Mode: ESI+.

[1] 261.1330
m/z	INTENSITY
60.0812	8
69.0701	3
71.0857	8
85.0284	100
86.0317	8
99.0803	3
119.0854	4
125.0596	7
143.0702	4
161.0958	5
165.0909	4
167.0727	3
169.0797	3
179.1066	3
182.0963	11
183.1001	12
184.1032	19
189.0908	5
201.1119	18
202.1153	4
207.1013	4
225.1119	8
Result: C12H21O6+; most likely C12H20O6 as [M+H]+. No structure assigned. A better scan would help confirm this. Retention 147 s.
Fragment ions: 71.0857 = C5H11+ | 85.0284 = C4H5O2+ | 125.0596 = C7H9O2+ | 143.0702 = C7H11O3+ | 161.0958 = C11H13O+ | 189.0908 = C12H13O2+ (loss of H8O4) | 201.1119 = C10H17O4+ (loss of C2H4O2) | 207.1013 = C12H15O3+ (loss of 3 H2O) | 225.1119 = C12H17O4+ (loss of 2 H2O)

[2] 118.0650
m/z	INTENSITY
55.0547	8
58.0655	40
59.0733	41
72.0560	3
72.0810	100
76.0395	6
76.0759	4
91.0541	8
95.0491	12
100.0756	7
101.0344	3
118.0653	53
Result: Composition C8H8N+; not identified further. Retention 141 s.

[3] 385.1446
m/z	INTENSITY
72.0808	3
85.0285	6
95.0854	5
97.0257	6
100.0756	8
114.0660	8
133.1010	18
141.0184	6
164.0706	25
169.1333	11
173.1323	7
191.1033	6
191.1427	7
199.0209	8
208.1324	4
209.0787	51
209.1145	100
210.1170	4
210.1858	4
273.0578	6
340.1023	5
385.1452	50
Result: C16H26NaO9+; most likely C16H26O9 as [M+Na]+. No structure assigned. Retention 142 s.
Fragment ions: 85.0285 = C4H5O2+ | 95.0854 = C7H11+ | 97.0257 = C3H6NaO2+ | 133.1010 = C10H13+ | 141.0184 = C6H5O4+ | 173.1323 = C13H17+ | 191.1033 = C10H16NaO2+ | 191.1427 = C13H19O+ | 199.0209 = C6H8NaO6+ | 209.0787 = C9H14NaO4+ | 209.1145 = C10H18NaO3+ | 273.0578 = C9H14NaO8+ | 385.1452 = C16H26NaO9+ precursor

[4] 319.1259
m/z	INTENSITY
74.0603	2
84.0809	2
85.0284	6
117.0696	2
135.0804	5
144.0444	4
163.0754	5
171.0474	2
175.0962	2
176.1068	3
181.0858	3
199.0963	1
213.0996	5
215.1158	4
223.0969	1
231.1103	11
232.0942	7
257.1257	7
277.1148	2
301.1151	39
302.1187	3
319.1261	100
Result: C14H20N2NaO5+; most likely C14H20N2O5 as [M+Na]+. No structure assigned. Retention 143 s.
Ranked candidates for C14H20N2O5 [M+Na]+: CC(=O)NC(CCCCn1c(C=O)ccc1CO)C(=O)O (in silico): 0.13 | CC=CC1CC(C(=O)O)N2C(=O)CC(O)C(NC(C)=O)C12: 0.10 | something else: 0.77
Fragment ions: 74.0603 = C3H8NO+ | 84.0809 = C5H10N+ | 85.0284 = C4H5O2+ | 117.0696 = C9H9+ | 135.0804 = C9H11O+ | 144.0444 = C9H6NO+ | 163.0754 = C10H11O2+ | 175.0962 = C8H15O4+ | 176.1068 = C11H14NO+ | 181.0858 = C10H13O3+ | 213.0996 = C11H14N2NaO+ | 215.1158 = C11H16N2NaO+ | 231.1103 = C11H16N2NaO2+ (loss of C3H4O3) | 232.0942 = C11H15NNaO3+ (loss of C3H5NO2) | 257.1257 = C13H18N2NaO2+ (loss of CH2O3) | 277.1148 = C12H18N2NaO4+ (loss of C2H2O) | 301.1151 = C14H18N2NaO4+ (loss of H2O) | 319.1261 = C14H20N2NaO5+ precursor

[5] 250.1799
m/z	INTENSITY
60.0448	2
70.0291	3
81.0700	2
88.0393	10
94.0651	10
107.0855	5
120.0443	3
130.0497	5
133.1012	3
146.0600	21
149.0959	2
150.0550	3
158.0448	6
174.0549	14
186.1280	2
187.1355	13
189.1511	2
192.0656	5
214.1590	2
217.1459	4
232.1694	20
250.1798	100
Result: C15H24NO2+; most likely C15H23NO2 as [M+H]+. No structure assigned. Retention 145 s.
Fragment ions: 60.0448 = C2H6NO+ | 70.0291 = C3H4NO+ | 81.0700 = C6H9+ | 88.0393 = C3H6NO2+ | 94.0651 = C6H8N+ | 107.0855 = C8H11+ | 120.0443 = C7H6NO+ | 133.1012 = C10H13+ | 149.0959 = C10H13O+ | 150.0550 = C8H8NO2+ | 186.1280 = C13H16N+ (loss of C2H8O2) | 187.1355 = C13H17N+• | 214.1590 = C15H20N+ (loss of 2 H2O) | 217.1459 = C14H19NO+• | 232.1694 = C15H22NO+ (loss of H2O) | 250.1798 = C15H24NO2+ precursor

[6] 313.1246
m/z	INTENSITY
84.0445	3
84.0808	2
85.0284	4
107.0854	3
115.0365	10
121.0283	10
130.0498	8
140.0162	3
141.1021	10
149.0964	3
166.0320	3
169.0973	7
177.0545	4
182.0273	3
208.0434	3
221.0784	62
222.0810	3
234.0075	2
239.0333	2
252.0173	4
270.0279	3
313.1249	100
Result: Fragments with one fitting formula: 149.0964 C10H13O+, 130.0498 C5H8NO3+, 85.0284 C4H5O2+. Retention 141 s.

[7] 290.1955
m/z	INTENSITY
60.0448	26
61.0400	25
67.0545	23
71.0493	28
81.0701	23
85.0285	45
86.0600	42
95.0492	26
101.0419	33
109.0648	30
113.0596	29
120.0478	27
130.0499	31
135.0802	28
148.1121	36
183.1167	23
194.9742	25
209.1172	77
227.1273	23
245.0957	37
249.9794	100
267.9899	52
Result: Best ion formula, uncertain: C14H28NO5+. A better scan would help confirm this. Retention 144 s.
Fragment ions: 60.0448 = C2H6NO+ | 67.0545 = C5H7+ | 71.0493 = C4H7O+ | 81.0701 = C6H9+ | 85.0285 = C4H5O2+ | 86.0600 = C4H8NO+ | 95.0492 = C6H7O+ | 109.0648 = C7H9O+ | 113.0596 = C6H9O2+ | 130.0499 = C5H8NO3+ | 135.0802 = C9H11O+ | 148.1121 = C10H14N+ | 209.1172 = C12H17O3+ (loss of C2H11NO2) | 227.1273 = C12H19O4+ (loss of C2H9NO)

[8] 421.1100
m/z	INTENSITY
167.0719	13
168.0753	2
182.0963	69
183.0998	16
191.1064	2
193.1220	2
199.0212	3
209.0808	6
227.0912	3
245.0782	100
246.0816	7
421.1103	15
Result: C18H22NaO10+; most likely C18H22O10 as [M+Na]+. No structure assigned. A better scan would help confirm this. Retention 139 s.
Fragment ions: 209.0808 = C11H13O4+ | 245.0782 = C12H14NaO4+ | 421.1103 = C18H22NaO10+ precursor

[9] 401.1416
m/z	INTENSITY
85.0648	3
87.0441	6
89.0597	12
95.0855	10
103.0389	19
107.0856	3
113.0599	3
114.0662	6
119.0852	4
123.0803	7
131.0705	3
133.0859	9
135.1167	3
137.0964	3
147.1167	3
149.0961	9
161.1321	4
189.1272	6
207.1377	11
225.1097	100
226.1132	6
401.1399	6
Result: Best ion formula, uncertain: C16H26NaO10+. Retention 145 s.
Fragment ions: 87.0441 = C4H7O2+ | 89.0597 = C4H9O2+ | 95.0855 = C7H11+ | 103.0389 = C4H7O3+ | 123.0803 = C8H11O+ | 133.0859 = C6H13O3+ | 149.0961 = C10H13O+ | 189.1272 = C13H17O+ | 207.1377 = C13H19O2+ | 225.1097 = C10H18NaO4+ | 401.1399 = C16H26NaO10+ precursor

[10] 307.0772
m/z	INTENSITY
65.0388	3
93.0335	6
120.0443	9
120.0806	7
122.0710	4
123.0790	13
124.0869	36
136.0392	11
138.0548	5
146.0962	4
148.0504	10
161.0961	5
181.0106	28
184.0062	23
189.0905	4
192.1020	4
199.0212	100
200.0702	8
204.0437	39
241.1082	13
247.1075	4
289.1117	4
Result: Fragments with one fitting formula: 93.0335 C6H5O+. Retention 139 s.

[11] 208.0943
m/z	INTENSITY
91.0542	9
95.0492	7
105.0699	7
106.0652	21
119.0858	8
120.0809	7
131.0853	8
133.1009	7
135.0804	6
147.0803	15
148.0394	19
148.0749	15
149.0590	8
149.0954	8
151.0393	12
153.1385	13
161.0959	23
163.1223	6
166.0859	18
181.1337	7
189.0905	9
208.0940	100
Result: Best ion formula, uncertain: C9H15NNaO3+. Another ion of the same compound would help confirm this. Retention 140 s.

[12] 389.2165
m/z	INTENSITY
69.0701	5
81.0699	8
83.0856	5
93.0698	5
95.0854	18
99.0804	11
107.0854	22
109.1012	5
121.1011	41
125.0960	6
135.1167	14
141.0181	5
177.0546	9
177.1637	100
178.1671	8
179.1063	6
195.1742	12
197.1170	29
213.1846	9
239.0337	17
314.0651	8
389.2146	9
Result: C19H33O8+; most likely C19H32O8 as [M+H]+. No structure assigned. Retention 142 s.
Fragment ions: 69.0701 = C5H9+ | 81.0699 = C6H9+ | 83.0856 = C6H11+ | 93.0698 = C7H9+ | 95.0854 = C7H11+ | 99.0804 = C6H11O+ | 107.0854 = C8H11+ | 109.1012 = C8H13+ | 121.1011 = C9H13+ | 125.0960 = C8H13O+ | 135.1167 = C10H15+ | 141.0181 = C6H5O4+ | 177.0546 = C10H9O3+ | 177.1637 = C13H21+ | 179.1063 = C11H15O2+ | 195.1742 = C13H23O+ | 197.1170 = C11H17O3+ | 213.1846 = C13H25O2+ | 389.2146 = C19H33O8+ precursor

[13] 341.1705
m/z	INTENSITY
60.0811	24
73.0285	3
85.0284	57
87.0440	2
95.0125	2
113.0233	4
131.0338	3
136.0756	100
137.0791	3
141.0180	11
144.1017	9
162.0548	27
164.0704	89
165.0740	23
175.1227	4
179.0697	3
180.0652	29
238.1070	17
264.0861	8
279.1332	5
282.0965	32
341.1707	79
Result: Best ion formula, uncertain: C16H25N2O6+. Retention 142 s.
Fragment ions: 60.0811 = C3H10N+ | 85.0284 = C4H5O2+ | 136.0756 = C8H10NO+ | 141.0180 = C6H5O4+ | 144.1017 = C7H14NO2+ | 162.0548 = C9H8NO2+ | 164.0704 = C9H10NO2+ | 180.0652 = C9H10NO3+ | 238.1070 = C12H16NO4+ | 264.0861 = C13H14NO5+ (loss of C3H11NO) | 279.1332 = C14H19N2O4+ (loss of C2H6O2) | 282.0965 = C13H16NO6+ (loss of C3H9N) | 341.1707 = C16H25N2O6+ precursor

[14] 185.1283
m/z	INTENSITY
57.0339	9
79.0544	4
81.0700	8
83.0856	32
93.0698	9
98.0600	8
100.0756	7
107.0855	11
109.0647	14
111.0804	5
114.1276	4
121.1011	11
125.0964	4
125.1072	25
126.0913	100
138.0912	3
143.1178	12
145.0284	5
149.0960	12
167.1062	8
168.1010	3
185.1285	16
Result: C9H17N2O2+; most likely C9H16N2O2 as [M+H]+. No structure assigned. Retention 143 s.
Ranked candidates for C9H16N2O2 [M+H]+: N-[3-(2-oxopyrrolidin-1-yl)propyl]acetamide, CC(=O)NCCCN1CCCC1=O: 0.41 | something else: 0.59
Fragment ions: 57.0339 = C3H5O+ | 81.0700 = C6H9+ | 83.0856 = C6H11+ | 93.0698 = C7H9+ (loss of C2H8N2O2) | 98.0600 = C5H8NO+ (loss of C4H9NO) | 100.0756 = C5H10NO+ (loss of C4H7NO) | 107.0855 = C8H11+ (loss of CH6N2O2) | 109.0647 = C7H9O+ (loss of C2H8N2O) | 111.0804 = C7H11O+ (loss of C2H6N2O) | 125.1072 = C7H13N2+ (loss of C2H4O2) | 126.0913 = C7H12NO+ (loss of C2H5NO) | 143.1178 = C7H15N2O+ (loss of C2H2O) | 185.1285 = C9H17N2O2+ precursor

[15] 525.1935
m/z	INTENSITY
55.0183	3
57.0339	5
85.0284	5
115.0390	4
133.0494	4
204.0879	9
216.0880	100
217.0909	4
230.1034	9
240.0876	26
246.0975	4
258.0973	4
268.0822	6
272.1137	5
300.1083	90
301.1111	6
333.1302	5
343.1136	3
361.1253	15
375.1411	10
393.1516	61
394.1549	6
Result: [M+H]+ of C21H28N6O10; best candidate, uncertain: COC(=O)NC(C(=O)OC)C(O)Cc1c(C)nc2n(C)c3c(ncn3C3OC(CO)C(O)C3O)c(=O)n12. Retention 146 s.
Ranked candidates for C21H28N6O10 [M+H]+: COC(=O)NC(C(=O)OC)C(O)Cc1c(C)nc2n(C)c3c(ncn3C3OC(CO)C(O)C3O)c(=O)n12: 0.59 | something else: 0.41
Fragment ions: 57.0339 = C3H5O+ | 85.0284 = C4H5O2+ | 204.0879 = C9H10N5O+ | 216.0880 = C10H10N5O+ | 230.1034 = C11H12N5O+ | 393.1516 = C16H21N6O6+

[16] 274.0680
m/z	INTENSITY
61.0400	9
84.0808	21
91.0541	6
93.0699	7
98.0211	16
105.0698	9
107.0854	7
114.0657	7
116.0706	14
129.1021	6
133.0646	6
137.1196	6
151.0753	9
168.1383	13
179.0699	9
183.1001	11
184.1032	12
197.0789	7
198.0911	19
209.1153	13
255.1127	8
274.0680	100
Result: Best ion formula, uncertain: C12H13NNaO5+. Retention 141 s.
Ranked candidates for C12H13NO5 [M+Na]+: 2-(phenylcarbonylamino)pentanedioic acid, O=C(O)CCC(NC(=O)c1ccccc1)C(=O)O: 0.22 | something else: 0.78
Fragment ions: 84.0808 = C5H10N+ | 91.0541 = C7H7+ | 93.0699 = C7H9+ | 98.0211 = C2H5NNaO2+ | 105.0698 = C8H9+ | 107.0854 = C8H11+ | 116.0706 = C5H10NO2+ | 133.0646 = C9H9O+ | 151.0753 = C9H11O2+ | 179.0699 = C10H11O3+ (loss of C2H2NNaO2) | 274.0680 = C12H13NNaO5+ precursor

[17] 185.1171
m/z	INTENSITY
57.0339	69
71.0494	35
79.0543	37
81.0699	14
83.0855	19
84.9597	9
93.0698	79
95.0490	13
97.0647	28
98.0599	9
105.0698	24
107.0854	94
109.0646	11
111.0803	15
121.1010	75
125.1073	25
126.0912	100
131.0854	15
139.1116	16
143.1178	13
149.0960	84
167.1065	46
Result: C10H17O3+; most likely C10H16O3 as [M+H]+. No structure assigned. Retention 147 s.
Fragment ions: 57.0339 = C3H5O+ | 71.0494 = C4H7O+ | 79.0543 = C6H7+ | 81.0699 = C6H9+ | 83.0855 = C6H11+ | 93.0698 = C7H9+ (loss of C3H8O3) | 95.0490 = C6H7O+ (loss of C4H10O2) | 97.0647 = C6H9O+ (loss of C4H8O2) | 105.0698 = C8H9+ (loss of C2H8O3) | 107.0854 = C8H11+ (loss of C2H6O3) | 109.0646 = C7H9O+ (loss of C3H8O2) | 111.0803 = C7H11O+ (loss of C3H6O2) | 121.1010 = C9H13+ (loss of CH2O2 + H2O) | 131.0854 = C10H11+ (loss of 3 H2O) | 139.1116 = C9H15O+ (loss of CH2O2) | 149.0960 = C10H13O+ (loss of 2 H2O) | 167.1065 = C10H15O2+ (loss of H2O)

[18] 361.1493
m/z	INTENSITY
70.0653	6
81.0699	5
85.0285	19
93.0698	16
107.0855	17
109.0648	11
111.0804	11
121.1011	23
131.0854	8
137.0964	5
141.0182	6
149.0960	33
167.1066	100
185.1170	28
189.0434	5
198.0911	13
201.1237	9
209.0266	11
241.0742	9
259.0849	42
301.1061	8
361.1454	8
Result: Best ion formula, uncertain: C16H25O9+. Another ion of the same compound would help confirm this. Retention 147 s.
Fragment ions: 81.0699 = C6H9+ | 85.0285 = C4H5O2+ | 93.0698 = C7H9+ | 107.0855 = C8H11+ | 109.0648 = C7H9O+ | 111.0804 = C7H11O+ | 121.1011 = C9H13+ | 131.0854 = C10H11+ | 137.0964 = C9H13O+ | 141.0182 = C6H5O4+ | 149.0960 = C10H13O+ | 167.1066 = C10H15O2+ | 185.1170 = C10H17O3+ | 361.1454 = C16H25O9+ precursor

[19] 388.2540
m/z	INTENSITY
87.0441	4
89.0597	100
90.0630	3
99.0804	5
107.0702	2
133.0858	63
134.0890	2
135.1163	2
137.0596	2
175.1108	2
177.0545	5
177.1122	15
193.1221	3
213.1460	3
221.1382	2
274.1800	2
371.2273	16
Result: [M+NH4]+ of C16H34O9, probably Octaethylene glycol, OCCOCCOCCOCCOCCOCCOCCOCCO. Likely class: Organooxygen compounds. Retention 146 s.
Ranked candidates for C16H34O9 [M+NH4]+: Octaethylene glycol, OCCOCCOCCOCCOCCOCCOCCOCCO: 0.88 | something else: 0.12
Fragment ions: 89.0597 = C4H9O2+ | 99.0804 = C6H11O+ | 133.0858 = C6H13O3+ | 177.0545 = C10H9O3+ | 177.1122 = C8H17O4+ | 371.2273 = C16H35O9+ (loss of NH3)

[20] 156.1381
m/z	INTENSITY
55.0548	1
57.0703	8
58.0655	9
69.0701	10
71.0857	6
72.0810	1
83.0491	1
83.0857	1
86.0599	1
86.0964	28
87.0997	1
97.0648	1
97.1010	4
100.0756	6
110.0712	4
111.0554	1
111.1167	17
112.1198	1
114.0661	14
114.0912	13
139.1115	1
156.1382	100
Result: Probably FA 9:1 amide, C9H17NO, as [M+H]+. Retention 138 s.
Fragment ions: 57.0703 = C4H9+ (loss of C5H9NO) | 58.0655 = C3H8N+ (loss of C6H10O) | 69.0701 = C5H9+ (loss of C4H9NO) | 71.0857 = C5H11+ (loss of C4H7NO) | 83.0857 = C6H11+ (loss of C3H7NO) | 86.0599 = C4H8NO+ (loss of C5H10) | 86.0964 = C5H12N+ (loss of C4H6O) | 97.0648 = C6H9O+ (loss of C3H9N) | 97.1010 = C7H13+ (loss of C2H5NO) | 100.0756 = C5H10NO+ (loss of C4H8) | 111.1167 = C8H15+ (loss of CH3NO) | 114.0912 = C6H12NO+ (loss of C3H6) | 139.1115 = C9H15O+ (loss of NH3) | 156.1382 = C9H18NO+ precursor

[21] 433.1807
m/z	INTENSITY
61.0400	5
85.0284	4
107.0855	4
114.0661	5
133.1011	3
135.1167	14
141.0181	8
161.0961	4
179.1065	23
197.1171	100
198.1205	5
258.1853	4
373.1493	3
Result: Best ion formula, uncertain: C18H29N2O10+. A better scan would help confirm this. Retention 143 s.
Fragment ions: 135.1167 = C10H15+ | 141.0181 = C6H5O4+ | 161.0961 = C11H13O+ | 179.1065 = C11H15O2+ | 197.1171 = C11H17O3+

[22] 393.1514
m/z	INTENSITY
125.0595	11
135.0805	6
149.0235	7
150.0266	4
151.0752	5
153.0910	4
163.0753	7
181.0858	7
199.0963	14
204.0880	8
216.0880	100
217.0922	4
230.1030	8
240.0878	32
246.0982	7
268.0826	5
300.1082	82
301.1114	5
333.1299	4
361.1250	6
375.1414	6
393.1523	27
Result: [M+H]+ of C16H20N6O6; best candidate, uncertain: COC(=O)NC(C(=O)OC)C(O)Cc1c(C)nc2n(C)c3nc[nH]c3c(=O)n12. A better scan would help confirm this. Retention 146 s.
Ranked candidates for C16H20N6O6 [M+H]+: COC(=O)NC(C(=O)OC)C(O)Cc1c(C)nc2n(C)c3nc[nH]c3c(=O)n12: 0.61 | something else: 0.39
Fragment ions: 125.0595 = C7H9O2+ | 135.0805 = C9H11O+ | 149.0235 = C8H5O3+ | 151.0752 = C9H11O2+ | 163.0753 = C10H11O2+ | 181.0858 = C10H13O3+ | 199.0963 = C10H15O4+ | 204.0880 = C9H10N5O+ | 216.0880 = C10H10N5O+ | 240.0878 = C12H10N5O+ | 300.1082 = C14H14N5O3+ (loss of C2H7NO3) | 361.1250 = C15H17N6O5+ (loss of CH4O) | 375.1414 = C16H19N6O5+ (loss of H2O) | 393.1523 = C16H21N6O6+ precursor

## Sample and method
Organism: Homo sapiens
MS platform: Q Exactive
Study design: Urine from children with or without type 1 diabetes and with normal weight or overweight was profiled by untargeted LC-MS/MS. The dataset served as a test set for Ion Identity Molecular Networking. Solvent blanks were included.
Sample: material: urine; clinical group: type 1 diabetes, overweight; method: C18 RP-UHPLC, positive mode, Q Exactive
Dataset: IIN - Seed Urine Data
